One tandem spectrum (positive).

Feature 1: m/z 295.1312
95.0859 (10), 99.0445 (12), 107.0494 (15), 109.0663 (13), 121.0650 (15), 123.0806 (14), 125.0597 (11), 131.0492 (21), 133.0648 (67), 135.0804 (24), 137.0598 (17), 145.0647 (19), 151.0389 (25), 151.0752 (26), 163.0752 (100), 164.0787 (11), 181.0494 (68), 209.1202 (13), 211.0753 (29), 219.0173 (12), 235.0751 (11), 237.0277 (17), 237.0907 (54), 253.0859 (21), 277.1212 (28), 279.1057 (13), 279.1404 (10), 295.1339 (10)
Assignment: Ion formula probably C19H19O3+. A better scan would help confirm this. Confidence 0.80. tR 2.6 min.
Possible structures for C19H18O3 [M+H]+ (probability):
  O=C1C=CCCc2ccc(O)c(c2)-c2cc(ccc2O)CC1 (10%)
  O=C1C=CCCCc2ccc(O)c(c2)-c2cc(ccc2O)C1 (5%)
  O=C1C=CCc2ccc(O)c(c2)-c2cc(ccc2O)CCC1 (3%)
  not listed (82%)
Annotated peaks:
  295.1339 C19H19O3+ precursor
  277.1212 C19H17O2+
  253.0859 C16H13O3+
  237.0907 C16H13O2+
  235.0751 C16H11O2+
  211.0753 C14H11O2+
  163.0752 C10H11O2+
  151.0752 C9H11O2+
  151.0389 C8H7O3+
  145.0647 C10H9O+
  137.0598 C8H9O2+
  133.0648 C9H9O+
  131.0492 C9H7O+
  125.0597 C7H9O2+
  121.0650 C8H9O+
  107.0494 C7H7O+
  99.0445 C5H7O2+
  95.0859 C7H11+

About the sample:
Listed for the study as a whole: Homo sapiens, environmental samples
Instrument: Orbitrap (Q-Exactive)
Preparation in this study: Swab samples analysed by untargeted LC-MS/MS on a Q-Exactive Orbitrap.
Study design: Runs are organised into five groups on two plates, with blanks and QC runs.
Run details: material: swab
MassIVE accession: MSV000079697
